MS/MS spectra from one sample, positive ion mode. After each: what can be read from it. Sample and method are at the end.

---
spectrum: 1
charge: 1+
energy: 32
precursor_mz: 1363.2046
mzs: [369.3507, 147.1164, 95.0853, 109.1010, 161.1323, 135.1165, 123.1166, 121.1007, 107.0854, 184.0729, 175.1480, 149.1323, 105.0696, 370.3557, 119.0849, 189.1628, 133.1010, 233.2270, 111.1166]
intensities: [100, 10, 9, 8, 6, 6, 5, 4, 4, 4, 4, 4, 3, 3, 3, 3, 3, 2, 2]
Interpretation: Likely the lipid CE 20:4 (C47H76O2, [2M+NH4]+). This ion alone may not settle the call. Retention 612 s.
Annotated peaks: m/z 369.3507 C27H45+ | m/z 161.1323 C12H17+ | m/z 147.1164 C11H15+ | m/z 135.1165 C10H15+ | m/z 109.1010 C8H13+ | m/z 95.0853 C7H11+

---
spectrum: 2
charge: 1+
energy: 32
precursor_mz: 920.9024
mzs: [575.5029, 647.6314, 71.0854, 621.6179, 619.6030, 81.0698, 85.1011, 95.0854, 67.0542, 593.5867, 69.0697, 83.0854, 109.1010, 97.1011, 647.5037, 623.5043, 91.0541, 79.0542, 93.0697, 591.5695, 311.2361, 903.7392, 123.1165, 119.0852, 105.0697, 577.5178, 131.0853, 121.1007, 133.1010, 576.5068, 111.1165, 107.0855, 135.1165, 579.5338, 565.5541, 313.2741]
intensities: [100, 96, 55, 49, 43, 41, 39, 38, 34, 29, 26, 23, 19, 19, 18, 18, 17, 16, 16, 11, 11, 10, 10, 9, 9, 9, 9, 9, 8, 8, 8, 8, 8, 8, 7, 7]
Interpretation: Composition C59H118NO5+; not identified further. Likely class: Glycerolipids. Retention 641 s.
Annotated peaks: m/z 647.6314 C43H83O3+ | m/z 621.6179 C41H81O3+ | m/z 619.6030 C41H79O3+ | m/z 593.5867 C39H77O3+ | m/z 591.5695 C39H75O3+ | m/z 579.5338 C37H71O4+ | m/z 565.5541 C37H73O3+ | m/z 313.2741 C19H37O3+ | m/z 311.2361 C22H31O+ | m/z 135.1165 C10H15+ | m/z 133.1010 C10H13+ | m/z 131.0853 C10H11+ | m/z 119.0852 C9H11+ | m/z 111.1165 C8H15+ | m/z 109.1010 C8H13+ | m/z 107.0855 C8H11+ | m/z 105.0697 C8H9+ | m/z 97.1011 C7H13+ | m/z 95.0854 C7H11+ | m/z 93.0697 C7H9+ | m/z 91.0541 C7H7+ | m/z 85.1011 C6H13+ | m/z 83.0854 C6H11+ | m/z 81.0698 C6H9+ | m/z 79.0542 C6H7+ | m/z 71.0854 C5H11+ | m/z 69.0697 C5H9+ | m/z 67.0542 C5H7+

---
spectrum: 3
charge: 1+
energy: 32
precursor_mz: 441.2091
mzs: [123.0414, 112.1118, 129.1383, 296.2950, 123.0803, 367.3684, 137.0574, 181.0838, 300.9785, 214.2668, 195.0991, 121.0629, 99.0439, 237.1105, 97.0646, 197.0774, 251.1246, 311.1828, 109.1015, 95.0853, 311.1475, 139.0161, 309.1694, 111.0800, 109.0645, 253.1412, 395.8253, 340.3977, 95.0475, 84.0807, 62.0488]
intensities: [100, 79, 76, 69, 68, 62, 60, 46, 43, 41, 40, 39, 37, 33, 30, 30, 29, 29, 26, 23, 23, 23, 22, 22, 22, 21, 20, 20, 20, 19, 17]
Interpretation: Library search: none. No formula scored well. Small ions: 129.1383 C7H17N2+, 112.1118 C7H14N+, 109.1015 C8H13+, 95.0853 C7H11+, 84.0807 C5H10N+. The spectrum may be mixed. Retention 794 s.

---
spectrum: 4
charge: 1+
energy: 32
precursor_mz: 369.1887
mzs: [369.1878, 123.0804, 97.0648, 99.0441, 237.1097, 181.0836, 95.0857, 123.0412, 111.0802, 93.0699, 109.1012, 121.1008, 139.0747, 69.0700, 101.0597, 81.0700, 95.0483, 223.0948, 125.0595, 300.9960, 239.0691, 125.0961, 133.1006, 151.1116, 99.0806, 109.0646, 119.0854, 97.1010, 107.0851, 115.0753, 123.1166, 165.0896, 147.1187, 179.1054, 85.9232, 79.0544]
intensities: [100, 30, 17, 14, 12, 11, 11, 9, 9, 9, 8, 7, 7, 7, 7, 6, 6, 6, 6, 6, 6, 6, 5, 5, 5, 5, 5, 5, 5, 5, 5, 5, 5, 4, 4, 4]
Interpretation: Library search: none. Formula candidates: C17H30NaO7+, score 0.10. Small ions: 133.1006 C10H13+, 119.0854 C9H11+, 109.1012 C8H13+, 107.0851 C8H11+, 99.0806 C6H11O+, 97.1010 C7H13+, 95.0857 C7H11+, 93.0699 C7H9+, 81.0700 C6H9+, 79.0544 C6H7+, 69.0700 C5H9+. The spectrum may be mixed. Retention 794 s.

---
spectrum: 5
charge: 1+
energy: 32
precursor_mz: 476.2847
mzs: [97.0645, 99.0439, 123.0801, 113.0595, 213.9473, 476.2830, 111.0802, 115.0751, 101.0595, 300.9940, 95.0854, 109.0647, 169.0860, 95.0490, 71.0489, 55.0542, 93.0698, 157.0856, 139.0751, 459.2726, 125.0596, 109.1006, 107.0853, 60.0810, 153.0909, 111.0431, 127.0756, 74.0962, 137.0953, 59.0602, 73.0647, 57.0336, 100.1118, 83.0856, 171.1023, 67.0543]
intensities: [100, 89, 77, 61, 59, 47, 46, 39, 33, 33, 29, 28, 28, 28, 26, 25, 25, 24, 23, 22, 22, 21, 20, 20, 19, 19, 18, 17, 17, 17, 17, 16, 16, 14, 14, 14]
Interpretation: Ion formula probably C23H42NO9+. Retention 810 s.
Annotated peaks: m/z 476.2830 C23H42NO9+ (precursor) | m/z 171.1023 C9H15O3+ | m/z 169.0860 C9H13O3+ | m/z 157.0856 C8H13O3+ | m/z 153.0909 C9H13O2+ | m/z 139.0751 C8H11O2+ | m/z 137.0953 C9H13O+ | m/z 127.0756 C7H11O2+ | m/z 125.0596 C7H9O2+ | m/z 115.0751 C6H11O2+ | m/z 113.0595 C6H9O2+ | m/z 111.0802 C7H11O+ | m/z 111.0431 C6H7O2+ | m/z 109.1006 C8H13+ | m/z 109.0647 C7H9O+ | m/z 107.0853 C8H11+ | m/z 101.0595 C5H9O2+ | m/z 99.0439 C5H7O2+ | m/z 97.0645 C6H9O+ | m/z 95.0854 C7H11+ | m/z 95.0490 C6H7O+ | m/z 93.0698 C7H9+ | m/z 83.0856 C6H11+ | m/z 73.0647 C4H9O+ | m/z 71.0489 C4H7O+ | m/z 67.0543 C5H7+ | m/z 57.0336 C3H5O+ | m/z 55.0542 C4H7+

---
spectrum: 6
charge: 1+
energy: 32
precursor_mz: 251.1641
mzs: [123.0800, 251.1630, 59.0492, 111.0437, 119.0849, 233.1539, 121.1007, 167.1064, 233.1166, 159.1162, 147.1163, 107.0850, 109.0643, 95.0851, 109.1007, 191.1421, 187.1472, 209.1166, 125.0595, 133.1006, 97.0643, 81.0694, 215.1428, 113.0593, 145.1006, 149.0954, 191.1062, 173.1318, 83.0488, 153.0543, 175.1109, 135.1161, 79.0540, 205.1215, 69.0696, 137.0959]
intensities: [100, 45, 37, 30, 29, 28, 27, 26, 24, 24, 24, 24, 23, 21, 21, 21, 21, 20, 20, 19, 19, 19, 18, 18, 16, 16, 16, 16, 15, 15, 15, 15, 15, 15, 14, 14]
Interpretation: C15H23O3+; most likely C15H22O3 as [M+H]+. No structure assigned. The spectrum may be mixed. Retention 814 s.
Annotated peaks: m/z 251.1630 C15H23O3+ (precursor) | m/z 233.1539 C15H21O2+ (H2O lost) | m/z 215.1428 C15H19O+ (2 H2O lost) | m/z 209.1166 C12H17O3+ (C3H6 lost) | m/z 205.1215 C13H17O2+ (C2H6O lost) | m/z 191.1421 C13H19O+ (C2H4O2 lost) | m/z 191.1062 C12H15O2+ (C3H8O lost) | m/z 187.1472 C14H19+ (CH2O2 + H2O lost) | m/z 175.1109 C12H15O+ (C3H8O2 lost) | m/z 173.1318 C13H17+ (C2H6O3 lost) | m/z 167.1064 C10H15O2+ (C5H8O lost) | m/z 159.1162 C12H15+ (C3H8O3 lost) | m/z 153.0543 C8H9O3+ (C7H14 lost) | m/z 149.0954 C10H13O+ | m/z 147.1163 C11H15+ | m/z 145.1006 C11H13+ | m/z 137.0959 C9H13O+ | m/z 135.1161 C10H15+ | m/z 133.1006 C10H13+ | m/z 125.0595 C7H9O2+ | m/z 119.0849 C9H11+ | m/z 113.0593 C6H9O2+ | m/z 111.0437 C6H7O2+ | m/z 109.1007 C8H13+ | m/z 109.0643 C7H9O+ | m/z 107.0850 C8H11+ | m/z 97.0643 C6H9O+ | m/z 95.0851 C7H11+ | m/z 83.0488 C5H7O+ | m/z 81.0694 C6H9+ | m/z 79.0540 C6H7+ | m/z 69.0696 C5H9+ | m/z 59.0492 C3H7O+

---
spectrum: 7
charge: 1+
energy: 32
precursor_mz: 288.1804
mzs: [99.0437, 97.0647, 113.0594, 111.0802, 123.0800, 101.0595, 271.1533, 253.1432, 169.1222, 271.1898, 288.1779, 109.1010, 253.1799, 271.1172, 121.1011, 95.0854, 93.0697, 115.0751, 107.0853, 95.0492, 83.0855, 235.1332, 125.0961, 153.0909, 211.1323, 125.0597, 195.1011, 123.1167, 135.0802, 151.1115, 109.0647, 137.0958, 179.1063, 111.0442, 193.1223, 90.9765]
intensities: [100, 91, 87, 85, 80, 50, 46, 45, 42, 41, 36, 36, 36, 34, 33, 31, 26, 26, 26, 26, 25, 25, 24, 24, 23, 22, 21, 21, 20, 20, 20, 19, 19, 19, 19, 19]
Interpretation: C14H26NO5+; most likely C14H22O5 as [M+NH4]+. No structure assigned. Retention 821 s.
Annotated peaks: m/z 288.1779 C14H26NO5+ (precursor) | m/z 271.1533 C14H23O5+ (NH3 lost) | m/z 253.1432 C14H21O4+ (H2O + NH3 lost) | m/z 235.1332 C14H19O3+ (2 H2O + NH3 lost) | m/z 211.1323 C12H19O3+ (C2H7NO2 lost) | m/z 195.1011 C11H15O3+ (C3H11NO2 lost) | m/z 193.1223 C12H17O2+ (C2H9NO3 lost) | m/z 179.1063 C11H15O2+ | m/z 169.1222 C10H17O2+ | m/z 153.0909 C9H13O2+ | m/z 151.1115 C10H15O+ | m/z 137.0958 C9H13O+ | m/z 135.0802 C9H11O+ | m/z 125.0961 C8H13O+ | m/z 125.0597 C7H9O2+ | m/z 115.0751 C6H11O2+ | m/z 113.0594 C6H9O2+ | m/z 111.0802 C7H11O+ | m/z 111.0442 C6H7O2+ | m/z 109.1010 C8H13+ | m/z 109.0647 C7H9O+ | m/z 107.0853 C8H11+ | m/z 101.0595 C5H9O2+ | m/z 99.0437 C5H7O2+ | m/z 97.0647 C6H9O+ | m/z 95.0854 C7H11+ | m/z 95.0492 C6H7O+ | m/z 93.0697 C7H9+ | m/z 83.0855 C6H11+

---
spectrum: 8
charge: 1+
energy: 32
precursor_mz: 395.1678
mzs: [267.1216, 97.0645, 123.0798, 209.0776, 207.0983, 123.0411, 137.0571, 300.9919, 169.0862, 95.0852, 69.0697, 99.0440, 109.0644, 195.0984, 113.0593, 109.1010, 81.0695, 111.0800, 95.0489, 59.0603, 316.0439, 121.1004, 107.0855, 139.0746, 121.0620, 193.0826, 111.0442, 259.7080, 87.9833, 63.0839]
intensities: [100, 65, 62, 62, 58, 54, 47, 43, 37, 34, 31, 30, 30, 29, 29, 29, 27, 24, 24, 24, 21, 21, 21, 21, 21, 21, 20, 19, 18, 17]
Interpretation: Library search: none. Formula candidates: C16H23N6O6+, score 0.20. Small ions: 111.0442 C6H7O2+, 109.1010 C8H13+, 107.0855 C8H11+, 95.0852 C7H11+, 81.0695 C6H9+, 69.0697 C5H9+, 59.0603 C2H7N2+. The spectrum may be mixed. Retention 861 s.

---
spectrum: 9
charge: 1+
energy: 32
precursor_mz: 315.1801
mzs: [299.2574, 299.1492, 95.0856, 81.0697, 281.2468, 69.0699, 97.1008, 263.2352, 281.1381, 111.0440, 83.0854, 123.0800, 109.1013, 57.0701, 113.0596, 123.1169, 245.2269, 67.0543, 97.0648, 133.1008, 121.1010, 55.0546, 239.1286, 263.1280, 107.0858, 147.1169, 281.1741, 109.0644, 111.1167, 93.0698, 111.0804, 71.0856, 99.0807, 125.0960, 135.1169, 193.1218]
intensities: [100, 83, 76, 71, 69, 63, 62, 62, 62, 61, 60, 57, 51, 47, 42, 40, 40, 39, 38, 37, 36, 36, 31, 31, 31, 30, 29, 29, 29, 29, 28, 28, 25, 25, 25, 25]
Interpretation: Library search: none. No formula scored well. Small ions: 147.1169 C11H15+, 135.1169 C10H15+, 133.1008 C10H13+, 111.1167 C8H15+, 109.1013 C8H13+, 107.0858 C8H11+, 99.0807 C6H11O+, 97.1008 C7H13+, 95.0856 C7H11+, 93.0698 C7H9+, 83.0854 C6H11+, 81.0697 C6H9+, 71.0856 C5H11+, 69.0699 C5H9+, 67.0543 C5H7+, 57.0701 C4H9+, 55.0546 C4H7+. The spectrum may be mixed. Retention 898 s.

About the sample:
Source: Mus musculus
Mass spectrometer: Thermo Q Exactive HF hybrid Orbitrap
Material: liver
Medium: standard chow diet
Project: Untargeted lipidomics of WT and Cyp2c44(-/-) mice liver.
